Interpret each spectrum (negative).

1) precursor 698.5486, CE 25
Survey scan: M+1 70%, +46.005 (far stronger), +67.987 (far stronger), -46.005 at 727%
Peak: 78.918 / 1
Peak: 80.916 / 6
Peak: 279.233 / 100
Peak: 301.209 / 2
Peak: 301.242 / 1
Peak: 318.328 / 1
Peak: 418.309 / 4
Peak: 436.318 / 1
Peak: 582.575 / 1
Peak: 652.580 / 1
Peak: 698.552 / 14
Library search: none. Ranked ion formulas (unconfirmed): C40H77NO6P-, score 0.63. RT 677 s.

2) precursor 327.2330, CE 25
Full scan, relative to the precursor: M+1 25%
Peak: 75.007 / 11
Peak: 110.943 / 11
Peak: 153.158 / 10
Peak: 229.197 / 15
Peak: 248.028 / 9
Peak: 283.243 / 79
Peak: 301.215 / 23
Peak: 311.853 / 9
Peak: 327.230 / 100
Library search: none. Ranked ion formulas (unconfirmed): C22H31O2-, score 0.60. The first would be C22H32O2 as [M-H]-. If C22H31O2-: assigned ions: 283.243 C21H31-, 229.197 C17H25-. Precursor loses CO2 to 283.243. RT 695 s.

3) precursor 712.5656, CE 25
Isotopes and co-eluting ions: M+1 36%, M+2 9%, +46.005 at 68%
Peak: 279.203 / 2
Peak: 279.233 / 100 [C18H31O2-]
Peak: 301.225 / 4
Peak: 328.325 / 1
Peak: 432.326 / 4
Peak: 450.333 / 3
Peak: 562.632 / 1
Peak: 666.605 / 3
Peak: 712.567 / 19 [C41H79NO6P- (precursor)]
Tentative composition C41H79NO6P-. Confidence 0.53. RT 700 s.

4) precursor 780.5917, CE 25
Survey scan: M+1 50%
Peak: 287.275 / 3
Peak: 303.233 / 3
Peak: 331.264 / 100 [C22H35O2-]
Peak: 332.267 / 2
Peak: 448.320 / 4
Peak: 466.330 / 12 [C23H49NO6P-]
Peak: 780.591 / 40 [C45H83NO7P- (precursor)]
Probably PE O-40:4, C45H84NO7P, as [M-H]-. Confidence 0.81. RT 702 s.

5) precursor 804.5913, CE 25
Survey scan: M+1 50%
Peak: 255.233 / 13 [C16H31O2-]
Peak: 259.243 / 7 [C19H31-]
Peak: 279.233 / 5 [C18H31O2-]
Peak: 280.237 / 5
Peak: 281.248 / 39 [C18H33O2-]
Peak: 283.242 / 5 [C21H31-]
Peak: 285.258 / 5 [C21H33-]
Peak: 303.233 / 99 [C20H31O2-]
Peak: 327.233 / 14 [C22H31O2-]
Peak: 329.248 / 80 [C22H33O2-]
Peak: 357.280 / 43 [C24H37O2-]
Peak: 464.314 / 7 [C23H47NO6P-]
Peak: 492.346 / 13 [C25H51NO6P-]
Peak: 494.362 / 5 [C25H53NO6P-]
Peak: 500.350 / 6 [C27H51NO5P-]
Peak: 518.361 / 16 [C27H53NO6P-]
Peak: 744.551 / 29
Peak: 804.593 / 100 [C47H83NO7P- (precursor)]
Ion C47H83NO7P-, likely [M-H]- of C47H84NO7P; structure open. Confidence 0.74. RT 709 s.

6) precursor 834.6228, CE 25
Peak: 78.958 / 2
Peak: 86.066 / 2
Peak: 152.995 / 4 [C3H6O5P-]
Peak: 168.042 / 2
Peak: 224.069 / 1
Peak: 255.232 / 11 [C16H31O2-]
Peak: 283.264 / 100 [C18H35O2-]
Peak: 301.211 / 2
Peak: 303.233 / 5 [C20H31O2-]
Peak: 311.295 / 10 [C20H39O2-]
Peak: 327.232 / 2
Peak: 419.257 / 7 [C21H40O6P-]
Peak: 437.269 / 2
Peak: 490.329 / 1
Peak: 508.340 / 5 [C25H51NO7P-]
Peak: 747.496 / 6
Peak: 766.545 / 3
Peak: 774.602 / 53 [C43H85NO8P-]
Probably PC 36:0, C44H88NO8P, as [M+HCOO]-. Confidence 0.82. The spectrum may be mixed. RT 711 s.

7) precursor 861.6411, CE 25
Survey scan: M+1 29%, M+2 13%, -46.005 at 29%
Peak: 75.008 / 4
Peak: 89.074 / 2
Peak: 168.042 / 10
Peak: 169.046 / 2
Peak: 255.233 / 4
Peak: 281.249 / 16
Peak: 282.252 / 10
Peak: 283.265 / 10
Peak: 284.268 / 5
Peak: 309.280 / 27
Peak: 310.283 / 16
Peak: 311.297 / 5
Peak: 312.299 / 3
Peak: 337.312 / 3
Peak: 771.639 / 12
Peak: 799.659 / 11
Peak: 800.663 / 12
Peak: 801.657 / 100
Tentative composition C47H91NO10P-. The selected precursor is its M+1 isotope peak. RT 718 s.

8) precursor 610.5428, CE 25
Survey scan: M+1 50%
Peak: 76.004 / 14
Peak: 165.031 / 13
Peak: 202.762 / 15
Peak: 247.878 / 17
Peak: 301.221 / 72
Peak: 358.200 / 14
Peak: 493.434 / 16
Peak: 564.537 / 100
Tentative composition C37H72NO5-. RT 722 s.

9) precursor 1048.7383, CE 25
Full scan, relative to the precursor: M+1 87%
Peak: 90.980 / 4
Peak: 255.233 / 49 [C16H31O2-]
Peak: 283.244 / 30 [C21H31-]
Peak: 301.231 / 4
Peak: 303.234 / 23 [C20H31O2-]
Peak: 327.233 / 66 [C22H31O2-]
Peak: 383.116 / 5
Peak: 569.638 / 4
Peak: 738.504 / 9
Peak: 882.572 / 5
Peak: 1034.815 / 4
Peak: 1048.741 / 100 [C63H103NO9P- (precursor)]
Tentatively CCC=CCC=CCC=CCC=CCC=CCC=CCCC(=O)OCC(COP(=O)(O)OCCNC(=O)CCCCCCCCCCCCCCC)OC(=O)CCCC=CCC=CCC=CCC=CCCCCC or a related isomer (C63H104NO9P, [M-H]-). Likely class: Glycerophospholipids. Confidence 0.52. RT 729 s.
Structure candidates for C63H104NO9P [M-H]-, most likely first: 0.20 CCC=CCC=CCC=CCC=CCC=CCC=CCCC(=O)OC(COC(=O)CCCCCCCCCCCCCCC)COP(=O)(O)OCCNC(=O)CCCC=CCC=CCC=CCC=CCCCCC; 0.06 CCC=CCC=CCC=CCC=CCC=CCC=CCCC(=O)NCCOP(=O)(O)OCC(COC(=O)CCCCCCCCCCCCCCC)OC(=O)CCCC=CCC=CCC=CCC=CCCCCC; 0.05 CCC=CCC=CCC=CCC=CCC=CCC=CCCC(=O)OC(COC(=O)CCCC=CCC=CCC=CCC=CCCCCC)COP(=O)(O)OCCNC(=O)CCCCCCCCCCCCCCC; 0.03 CCC=CCC=CCC=CCC=CCC=CCC=CCCC(=O)OCC(COP(=O)(O)OCCNC(=O)CCCCCCCCCCCCCCC)OC(=O)CCCC=CCC=CCC=CCC=CCCCCC; 0.66 not listed

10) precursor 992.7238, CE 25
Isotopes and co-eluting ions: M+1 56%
Peak: 89.023 / 16
Peak: 101.024 / 20 [C4H5O3-]
Peak: 112.985 / 8
Peak: 113.024 / 13 [C5H5O3-]
Peak: 179.055 / 12
Peak: 208.065 / 22
Peak: 255.231 / 9
Peak: 279.231 / 10
Peak: 283.268 / 10
Peak: 301.204 / 17 [C19H27NO2-•]
Peak: 539.674 / 8
Peak: 578.762 / 9
Peak: 622.615 / 16 [C40H80NO3-]
Peak: 627.748 / 8
Peak: 766.659 / 11
Peak: 784.674 / 12
Peak: 946.720 / 100 [C52H100NO13-]
Peak: 992.730 / 24 [C53H102NO15- (precursor)]
Composition C53H102NO15-; not identified further. Likely class: Sphingolipids. This scan alone may not settle the call. Confidence 0.95. RT 741 s.

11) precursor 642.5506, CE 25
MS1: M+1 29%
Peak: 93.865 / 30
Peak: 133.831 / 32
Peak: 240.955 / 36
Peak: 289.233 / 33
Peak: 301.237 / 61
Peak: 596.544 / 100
Reads as inorganic or metal-containing ion. Confidence 0.65. RT 745 s.

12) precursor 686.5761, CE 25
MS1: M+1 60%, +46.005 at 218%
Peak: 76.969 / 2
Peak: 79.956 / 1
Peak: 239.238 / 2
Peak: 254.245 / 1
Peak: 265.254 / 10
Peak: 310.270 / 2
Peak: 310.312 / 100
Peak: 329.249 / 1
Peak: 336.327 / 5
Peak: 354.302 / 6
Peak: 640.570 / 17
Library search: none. Ranked ion formulas (unconfirmed): C40H80NO5S-, score 0.16. Precursor loses CH2O2 to 640.570. RT 749 s.

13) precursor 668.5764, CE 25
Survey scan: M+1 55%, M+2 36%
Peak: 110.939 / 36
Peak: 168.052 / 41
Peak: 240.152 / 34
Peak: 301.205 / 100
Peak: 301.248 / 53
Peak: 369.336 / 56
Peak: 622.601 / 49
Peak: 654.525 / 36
Tentative composition C41H79ClNO3-. This ion alone may not settle the call. RT 776 s.

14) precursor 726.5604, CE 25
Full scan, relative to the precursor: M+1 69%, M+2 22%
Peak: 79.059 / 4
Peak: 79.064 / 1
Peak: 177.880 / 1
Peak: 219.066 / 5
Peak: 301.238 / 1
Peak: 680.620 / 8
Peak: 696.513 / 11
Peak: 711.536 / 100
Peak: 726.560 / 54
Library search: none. Ranked ion formulas (unconfirmed): C45H77NO4P-, score 0.18. RT 781 s.

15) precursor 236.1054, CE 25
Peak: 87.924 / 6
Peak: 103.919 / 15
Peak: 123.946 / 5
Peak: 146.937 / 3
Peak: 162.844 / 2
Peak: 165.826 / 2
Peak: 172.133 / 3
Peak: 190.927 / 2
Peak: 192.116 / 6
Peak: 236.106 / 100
Reads as inorganic or metal-containing ion. Confidence 0.80. RT 786 s.

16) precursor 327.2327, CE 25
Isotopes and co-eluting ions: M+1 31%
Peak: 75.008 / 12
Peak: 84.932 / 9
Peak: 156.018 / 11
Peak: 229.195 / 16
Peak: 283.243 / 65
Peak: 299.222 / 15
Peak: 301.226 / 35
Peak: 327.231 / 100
Tentative composition C22H31O2-. Possibly formed in the source. RT 792 s.

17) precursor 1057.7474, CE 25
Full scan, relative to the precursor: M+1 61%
Peak: 94.040 / 8
Peak: 151.037 / 8
Peak: 174.956 / 54
Peak: 224.256 / 9
Peak: 242.944 / 13
Peak: 255.233 / 34 [C16H31O2-]
Peak: 281.249 / 100 [C18H33O2-]
Peak: 283.243 / 32 [C21H31-]
Peak: 327.233 / 91 [C22H31O2-]
Peak: 329.893 / 9
Peak: 1057.750 / 72 [C62H106O11P- (precursor)]
Ion C62H106O11P-, likely [M-H]- of C62H107O11P; structure open. Likely class: Glycerophospholipids. Confidence 0.91. RT 795 s.
Structure candidates for C62H107O11P [M-H]-, most likely first: 0.23 CCC=CCC=CCC=CCC=CCC=CCC=CCCC(=O)OC(COC(=O)CCCCCCCC=CCCCCCCCC)COP(=O)(O)OCC(CO)OC(=O)CCCCCCCCCCCCCCC; 0.19 CCC=CCC=CCC=CCC=CCC=CCC=CCCC(=O)OC(COC(=O)CCCCCCCCCCCCCCC)COP(=O)(O)OCC(CO)OC(=O)CCCCCCCC=CCCCCCCCC; 0.05 CCC=CCC=CCC=CCC=CCC=CCC=CCCC(=O)OCC(COP(=O)(O)OCC(CO)OC(=O)CCCCCCCCCCCCCCC)OC(=O)CCCCCCCC=CCCCCCCCC; 0.53 not listed

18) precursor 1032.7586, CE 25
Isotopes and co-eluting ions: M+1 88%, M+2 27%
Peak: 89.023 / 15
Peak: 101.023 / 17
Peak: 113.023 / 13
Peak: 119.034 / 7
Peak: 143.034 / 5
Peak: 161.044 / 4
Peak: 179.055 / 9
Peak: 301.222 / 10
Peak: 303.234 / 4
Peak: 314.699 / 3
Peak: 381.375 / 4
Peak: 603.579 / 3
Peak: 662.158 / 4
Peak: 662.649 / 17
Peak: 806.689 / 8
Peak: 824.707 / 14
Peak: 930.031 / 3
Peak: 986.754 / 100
Composition C56H106NO15-; not identified further. RT 810 s.

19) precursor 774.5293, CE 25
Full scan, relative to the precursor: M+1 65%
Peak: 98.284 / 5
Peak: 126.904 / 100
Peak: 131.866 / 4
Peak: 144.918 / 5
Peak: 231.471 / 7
Tentative composition C41H77NO10P-. Some main peaks are unassigned, so the spectrum may be mixed. RT 811 s.

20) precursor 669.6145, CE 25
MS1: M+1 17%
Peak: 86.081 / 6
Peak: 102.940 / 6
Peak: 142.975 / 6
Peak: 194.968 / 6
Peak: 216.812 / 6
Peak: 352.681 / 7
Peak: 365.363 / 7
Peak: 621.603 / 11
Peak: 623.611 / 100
Reads as inorganic or metal-containing ion. Confidence 0.65. RT 812 s.

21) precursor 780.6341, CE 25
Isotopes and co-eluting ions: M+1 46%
Peak: 112.985 / 100 [C2H2NaO4-]
Peak: 115.920 / 6
Peak: 144.991 / 1
Peak: 158.975 / 4
Peak: 301.233 / 2
Tentative composition C44H87NNaO8-. This ion alone may not settle the call. Confidence 0.52. RT 827 s.

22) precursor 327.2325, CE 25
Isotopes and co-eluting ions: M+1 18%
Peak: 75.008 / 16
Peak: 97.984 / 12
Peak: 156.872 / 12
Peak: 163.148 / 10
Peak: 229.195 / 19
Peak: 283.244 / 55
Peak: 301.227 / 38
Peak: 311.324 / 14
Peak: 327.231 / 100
Tentative composition C22H31O2-. This scan alone may not settle the call. RT 836 s.

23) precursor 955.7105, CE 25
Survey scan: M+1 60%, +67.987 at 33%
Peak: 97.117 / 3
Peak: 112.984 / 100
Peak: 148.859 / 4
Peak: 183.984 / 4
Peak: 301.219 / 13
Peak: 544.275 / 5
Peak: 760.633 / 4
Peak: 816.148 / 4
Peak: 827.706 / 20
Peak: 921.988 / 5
Tentative composition C51H101N2NaO10P-. This ion alone may not settle the call. RT 845 s.

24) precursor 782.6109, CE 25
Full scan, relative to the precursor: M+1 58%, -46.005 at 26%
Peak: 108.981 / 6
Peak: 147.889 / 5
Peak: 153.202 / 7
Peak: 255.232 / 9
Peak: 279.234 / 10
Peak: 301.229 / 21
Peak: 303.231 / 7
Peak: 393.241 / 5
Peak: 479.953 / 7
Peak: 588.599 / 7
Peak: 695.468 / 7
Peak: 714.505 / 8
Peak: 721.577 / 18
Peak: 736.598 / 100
Tentative composition C43H83F3NO7-. This ion alone may not settle the call. RT 852 s.

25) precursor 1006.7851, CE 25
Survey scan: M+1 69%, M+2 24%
Peak: 112.985 / 17
Peak: 168.057 / 7
Peak: 279.233 / 100 [C18H31O2-]
Peak: 281.249 / 14 [C18H33O2-]
Peak: 283.264 / 24 [C18H35O2-]
Peak: 301.228 / 23
Peak: 1006.788 / 77 [C59H109NO9P- (precursor)]
Ion C59H109NO9P-, likely [M-H]- of C59H110NO9P; structure open. Likely class: Glycerophospholipids. Confidence 0.86. RT 854 s.
Structure candidates for C59H110NO9P [M-H]-, most likely first: 0.10 CCCCCC=CCC=CCCCCCCCC(=O)OC(COC(=O)CCCCCCCCCCCCCCCCC)COP(=O)(O)OCCNC(=O)CCCCCCCC=CCCCCCCCC; 0.90 not listed

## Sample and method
Species: Mus musculus
Acquired on: Thermo Q Exactive Plus Orbitrap
Run details: treatment: 24 h fasting, no NAC; material: liver; genotype: wild type; method: negative mode, reversed phase C18; chromatography: Reversed phase; ACQUITY UPLC CSH C18 (100 x 2.1mm,1.7um)
Dataset: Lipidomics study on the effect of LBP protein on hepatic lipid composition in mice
